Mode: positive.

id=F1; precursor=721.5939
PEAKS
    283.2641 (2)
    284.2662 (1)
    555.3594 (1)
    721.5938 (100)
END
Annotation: C42H82NaO7+; most likely C42H82O7 as [M+Na]+. No structure assigned. Likely class: Glycerolipids. (p = 0.85). Retention time: 9.7 min.
Ranked candidates for C42H82O7 [M+Na]+: CCCCCCCCCCCCCCCCCC(=O)OCCOCCOCCOCCOC(=O)CCCCCCCCCCCCCCC (0.48); other (0.52)
Peaks: 283.2641: C18H35O2+; 721.5938: C42H82NaO7+ precursor

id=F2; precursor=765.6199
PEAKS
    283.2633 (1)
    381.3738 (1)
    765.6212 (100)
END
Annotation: Likely CCCCCCCCCCCCCCCCCC(=O)OCCOCCOCCOCCOCCOC(=O)CCCCCCCCCCCCCCC or a close isomer (C44H86O8, [M+Na]+). Likely class: Glycerolipids. Another ion of the same compound would help confirm this. (p = 0.73). Retention time: 9.4 min.
Peaks: 283.2633: C18H35O2+; 381.3738: C25H49O2+; 765.6212: C44H86NaO8+ precursor

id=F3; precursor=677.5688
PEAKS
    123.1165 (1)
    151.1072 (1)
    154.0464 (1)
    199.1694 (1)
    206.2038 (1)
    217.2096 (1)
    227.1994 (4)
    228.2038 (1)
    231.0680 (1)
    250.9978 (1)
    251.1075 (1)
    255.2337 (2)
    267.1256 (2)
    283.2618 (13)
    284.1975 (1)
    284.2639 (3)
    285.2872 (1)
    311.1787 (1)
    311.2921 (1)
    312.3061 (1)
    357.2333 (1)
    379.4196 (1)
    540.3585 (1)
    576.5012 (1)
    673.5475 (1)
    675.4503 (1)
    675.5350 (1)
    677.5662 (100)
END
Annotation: Tentative composition C42H77O6+. (p = 0.55). Retention time: 10.1 min.
Peaks: 123.1165: C9H15+; 199.1694: C12H23O2+; 227.1994: C14H27O2+; 283.2618: C18H35O2+; 311.2921: C20H39O2+; 677.5662: C42H77O6+ precursor

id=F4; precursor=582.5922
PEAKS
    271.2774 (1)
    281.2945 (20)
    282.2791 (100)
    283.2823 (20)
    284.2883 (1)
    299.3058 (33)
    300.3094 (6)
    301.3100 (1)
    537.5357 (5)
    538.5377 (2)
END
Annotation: Likely N-[2-(hexadecanoylamino)ethyl]octadecanamide, CCCCCCCCCCCCCCCCCC(=O)NCCNC(=O)CCCCCCCCCCCCCCC or a close isomer (C36H72N2O2, [M+NH4]+). (p = 0.71). Retention time: 10.4 min.
Ranked candidates for C36H72N2O2 [M+NH4]+: N-[2-(hexadecanoylamino)ethyl]octadecanamide, CCCCCCCCCCCCCCCCCC(=O)NCCNC(=O)CCCCCCCCCCCCCCC (0.71); other (0.29)
Peaks: 281.2945: C18H37N2+; 282.2791: C18H36NO+; 299.3058: C18H39N2O+; 537.5357: C34H69N2O2+ (C2H7N lost)

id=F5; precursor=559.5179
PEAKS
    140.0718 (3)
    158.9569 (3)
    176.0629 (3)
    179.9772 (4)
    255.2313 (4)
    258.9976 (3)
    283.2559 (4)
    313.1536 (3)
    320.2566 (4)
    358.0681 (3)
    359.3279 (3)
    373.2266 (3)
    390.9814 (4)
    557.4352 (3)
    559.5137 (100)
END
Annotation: Composition C34H68N2NaO2+; not identified further. Another ion of the same compound would help confirm this. Retention time: 10.4 min.

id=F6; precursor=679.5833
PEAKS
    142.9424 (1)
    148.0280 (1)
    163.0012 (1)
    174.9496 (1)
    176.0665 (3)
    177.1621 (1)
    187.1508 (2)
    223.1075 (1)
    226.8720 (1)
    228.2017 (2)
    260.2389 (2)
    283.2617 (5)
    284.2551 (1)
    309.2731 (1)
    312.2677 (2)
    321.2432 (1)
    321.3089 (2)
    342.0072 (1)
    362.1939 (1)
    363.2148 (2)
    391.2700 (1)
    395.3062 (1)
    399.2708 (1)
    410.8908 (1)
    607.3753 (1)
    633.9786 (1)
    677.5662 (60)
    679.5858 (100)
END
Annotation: Tentative composition C42H79O6+. This scan alone may not settle the call. Retention time: 10.0 min.

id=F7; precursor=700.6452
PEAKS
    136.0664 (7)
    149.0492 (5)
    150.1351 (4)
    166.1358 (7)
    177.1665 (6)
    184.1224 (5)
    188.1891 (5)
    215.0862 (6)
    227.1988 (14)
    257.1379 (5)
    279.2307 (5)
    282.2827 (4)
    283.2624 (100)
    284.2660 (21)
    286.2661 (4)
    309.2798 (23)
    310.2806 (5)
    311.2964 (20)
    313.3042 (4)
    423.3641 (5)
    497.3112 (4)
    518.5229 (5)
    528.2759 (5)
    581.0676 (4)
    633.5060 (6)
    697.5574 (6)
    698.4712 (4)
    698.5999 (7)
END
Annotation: Tentative composition C42H86NO6+. (p = 0.57). Retention time: 10.1 min.
Peaks: 227.1988: C14H27O2+; 257.1379: C13H21O5+; 279.2307: C18H31O2+; 283.2624: C18H35O2+; 309.2798: C20H37O2+

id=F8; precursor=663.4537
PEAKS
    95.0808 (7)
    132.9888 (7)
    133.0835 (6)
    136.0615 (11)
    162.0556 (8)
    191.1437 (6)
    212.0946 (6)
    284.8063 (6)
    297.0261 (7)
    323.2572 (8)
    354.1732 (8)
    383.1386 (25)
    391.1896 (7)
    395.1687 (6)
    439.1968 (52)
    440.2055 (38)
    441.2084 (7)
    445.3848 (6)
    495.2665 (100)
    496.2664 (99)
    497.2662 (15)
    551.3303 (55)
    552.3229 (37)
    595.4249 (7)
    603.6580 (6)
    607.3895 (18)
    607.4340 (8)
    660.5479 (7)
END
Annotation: [M+H]+ of C42H63O4P, probably Tris(2,4-di-tert-butylphenyl)phosphate, CC(C)(C)c1ccc(OP(=O)(Oc2ccc(C(C)(C)C)cc2C(C)(C)C)Oc2ccc(C(C)(C)C)cc2C(C)(C)C)c(C(C)(C)C)c1. Much of the strong signal is not assigned to this ion. Retention time: 10.3 min.

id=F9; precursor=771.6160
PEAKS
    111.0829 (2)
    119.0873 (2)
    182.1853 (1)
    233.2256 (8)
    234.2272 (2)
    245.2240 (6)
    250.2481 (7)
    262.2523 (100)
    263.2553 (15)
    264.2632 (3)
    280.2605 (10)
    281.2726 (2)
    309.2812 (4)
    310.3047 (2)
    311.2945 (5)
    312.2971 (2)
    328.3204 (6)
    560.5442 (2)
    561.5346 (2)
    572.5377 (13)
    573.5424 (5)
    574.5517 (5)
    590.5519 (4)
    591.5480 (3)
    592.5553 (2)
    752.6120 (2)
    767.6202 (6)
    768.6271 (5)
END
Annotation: A weak lead: HexCer 38:2;O3, C44H83NO9, [M+H]+. What was isolated is the M+1 isotope of that ion. (p = 0.69). Retention time: 9.6 min.

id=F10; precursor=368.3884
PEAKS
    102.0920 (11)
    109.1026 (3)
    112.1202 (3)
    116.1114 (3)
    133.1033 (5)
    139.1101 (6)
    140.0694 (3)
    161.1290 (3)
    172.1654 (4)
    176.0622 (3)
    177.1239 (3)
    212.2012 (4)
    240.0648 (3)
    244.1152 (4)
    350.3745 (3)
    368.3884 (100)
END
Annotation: Tentative composition C24H50NO+. Retention time: 9.5 min.

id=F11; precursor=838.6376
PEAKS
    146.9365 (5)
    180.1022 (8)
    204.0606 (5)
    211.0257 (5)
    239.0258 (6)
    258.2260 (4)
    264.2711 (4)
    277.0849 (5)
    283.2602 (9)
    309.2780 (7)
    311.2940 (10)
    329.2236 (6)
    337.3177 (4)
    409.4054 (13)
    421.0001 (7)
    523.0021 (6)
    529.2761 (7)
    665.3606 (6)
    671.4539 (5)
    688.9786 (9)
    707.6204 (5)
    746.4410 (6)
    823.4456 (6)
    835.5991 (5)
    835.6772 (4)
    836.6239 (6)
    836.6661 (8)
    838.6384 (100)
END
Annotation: Tentative composition C46H89NNaO10+. Another ion of the same compound would help confirm this. Retention time: 9.9 min.

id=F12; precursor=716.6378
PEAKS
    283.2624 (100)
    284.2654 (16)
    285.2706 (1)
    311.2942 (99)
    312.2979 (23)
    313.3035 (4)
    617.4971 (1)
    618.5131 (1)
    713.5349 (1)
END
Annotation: Likely CCCCCCCCCCCCCCCCCC(=O)OCCOCCOCCOCCOC(=O)CCCCCCCCCCCCCCC or a close isomer (C42H82O7, [M+NH4]+). Likely class: Glycerolipids. (p = 0.79). Retention time: 9.8 min.
Ranked candidates for C42H82O7 [M+NH4]+: CCCCCCCCCCCCCCCCCC(=O)OCCOCCOCCOCCOC(=O)CCCCCCCCCCCCCCC (0.79); other (0.21)
Peaks: 283.2624: C18H35O2+; 311.2942: C20H39O2+

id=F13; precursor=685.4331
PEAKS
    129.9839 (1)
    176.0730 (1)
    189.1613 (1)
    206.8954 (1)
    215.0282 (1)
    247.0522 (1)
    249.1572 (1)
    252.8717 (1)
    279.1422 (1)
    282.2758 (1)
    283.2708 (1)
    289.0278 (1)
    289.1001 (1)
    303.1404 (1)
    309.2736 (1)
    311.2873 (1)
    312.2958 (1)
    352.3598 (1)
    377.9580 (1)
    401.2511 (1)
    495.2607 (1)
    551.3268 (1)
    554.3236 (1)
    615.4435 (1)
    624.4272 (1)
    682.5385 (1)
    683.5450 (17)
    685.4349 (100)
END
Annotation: Composition C42H63NaO4P+; not identified further. Another ion of the same compound would help confirm this. Retention time: 10.3 min.

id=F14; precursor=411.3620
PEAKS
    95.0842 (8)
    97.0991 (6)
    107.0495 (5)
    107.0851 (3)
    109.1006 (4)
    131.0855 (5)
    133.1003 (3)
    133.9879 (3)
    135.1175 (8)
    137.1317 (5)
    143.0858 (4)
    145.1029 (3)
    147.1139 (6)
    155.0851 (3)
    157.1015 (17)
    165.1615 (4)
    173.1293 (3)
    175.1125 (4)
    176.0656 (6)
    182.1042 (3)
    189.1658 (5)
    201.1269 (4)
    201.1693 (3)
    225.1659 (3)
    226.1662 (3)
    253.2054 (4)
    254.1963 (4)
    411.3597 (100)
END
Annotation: Tentative composition C29H47O+. Retention time: 9.7 min.

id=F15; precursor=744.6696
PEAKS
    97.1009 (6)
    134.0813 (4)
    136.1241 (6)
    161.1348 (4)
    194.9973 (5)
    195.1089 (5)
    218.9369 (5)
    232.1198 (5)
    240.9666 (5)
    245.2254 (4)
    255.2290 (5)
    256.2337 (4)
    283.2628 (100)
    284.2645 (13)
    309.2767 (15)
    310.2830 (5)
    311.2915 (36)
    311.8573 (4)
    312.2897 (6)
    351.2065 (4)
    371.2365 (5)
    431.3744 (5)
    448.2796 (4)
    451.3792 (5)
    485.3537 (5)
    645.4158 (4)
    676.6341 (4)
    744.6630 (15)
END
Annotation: Tentative composition C44H90NO7+. (p = 0.58). Retention time: 9.7 min.
Ranked candidates for C44H86O7 [M+NH4]+: CCCCCCCCCCCCCCCCCC(=O)OCCOCCOCCOCCOC(=O)CCCCCCCCCCCCCCCCC (0.22); other (0.78)
Peaks: 97.1009: C7H13+; 245.2254: C18H29+; 283.2628: C18H35O2+; 309.2767: C20H37O2+; 311.2915: C20H39O2+; 312.2897: C19H38NO2+; 431.3744: C25H51O5+; 744.6630: C44H90NO7+ precursor

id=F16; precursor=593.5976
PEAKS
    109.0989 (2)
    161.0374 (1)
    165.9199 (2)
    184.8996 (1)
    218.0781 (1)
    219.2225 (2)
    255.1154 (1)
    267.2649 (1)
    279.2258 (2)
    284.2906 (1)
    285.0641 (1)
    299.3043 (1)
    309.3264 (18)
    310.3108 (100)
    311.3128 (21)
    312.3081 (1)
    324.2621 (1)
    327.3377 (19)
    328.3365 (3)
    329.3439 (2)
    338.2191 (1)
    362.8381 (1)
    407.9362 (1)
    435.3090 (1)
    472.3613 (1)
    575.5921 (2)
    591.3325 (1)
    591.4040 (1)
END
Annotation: Tentative composition C38H77N2O2+. The call may need more than this one scan. (p = 0.63). Retention time: 9.5 min.
Ranked candidates for C38H76N2O2 [M+H]+: CCCCCCCCCCCCCCCCCC(=O)NCCNC(=O)CCCCCCCCCCCCCCCCC (0.39); other (0.61)
Peaks: 309.3264: C20H41N2+; 310.3108: C20H40NO+; 327.3377: C20H43N2O+

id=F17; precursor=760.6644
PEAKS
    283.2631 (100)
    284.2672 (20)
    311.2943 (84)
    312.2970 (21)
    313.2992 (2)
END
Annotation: Likely CCCCCCCCCCCCCCCCCC(=O)OCCOCCOCCOCCOCCOC(=O)CCCCCCCCCCCCCCC or a close isomer (C44H86O8, [M+NH4]+). Likely class: Glycerolipids. (p = 0.78). Retention time: 9.4 min.
Ranked candidates for C44H86O8 [M+NH4]+: CCCCCCCCCCCCCCCCCC(=O)OCCOCCOCCOCCOCCOC(=O)CCCCCCCCCCCCCCC (0.78); other (0.22)
Peaks: 283.2631: C18H35O2+; 311.2943: C20H39O2+

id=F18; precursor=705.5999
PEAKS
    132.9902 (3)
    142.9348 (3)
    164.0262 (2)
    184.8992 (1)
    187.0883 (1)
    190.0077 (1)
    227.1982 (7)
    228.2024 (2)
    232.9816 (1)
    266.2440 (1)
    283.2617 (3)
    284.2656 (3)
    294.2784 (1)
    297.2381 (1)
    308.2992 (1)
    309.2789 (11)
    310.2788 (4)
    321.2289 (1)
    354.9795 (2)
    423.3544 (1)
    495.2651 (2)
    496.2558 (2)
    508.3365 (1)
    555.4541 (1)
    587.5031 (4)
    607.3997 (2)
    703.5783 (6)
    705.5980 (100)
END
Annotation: Tentative composition C42H82NaO6+. Another ion of the same compound would help confirm this. Retention time: 10.1 min.

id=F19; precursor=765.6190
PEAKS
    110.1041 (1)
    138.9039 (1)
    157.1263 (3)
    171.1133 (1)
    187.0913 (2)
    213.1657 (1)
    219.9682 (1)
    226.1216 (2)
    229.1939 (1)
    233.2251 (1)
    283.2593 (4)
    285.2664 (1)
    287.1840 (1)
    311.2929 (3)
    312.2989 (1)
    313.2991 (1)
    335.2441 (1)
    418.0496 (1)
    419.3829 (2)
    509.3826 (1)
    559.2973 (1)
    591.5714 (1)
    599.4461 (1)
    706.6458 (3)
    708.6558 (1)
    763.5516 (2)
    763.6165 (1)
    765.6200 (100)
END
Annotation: Tentative composition C44H86NaO8+. Another ion of the same compound would help confirm this. Retention time: 9.3 min.

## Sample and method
Organism or sample type: Actinomycetes
Study design: Actinomycete strains were extracted with different solvents and profiled by LC-MS/MS to mine peptides and other novel compounds. The design compares extracts of several strains and extraction fractions.
Study: T ISH SEVEN STRAIN MODELLING
MassIVE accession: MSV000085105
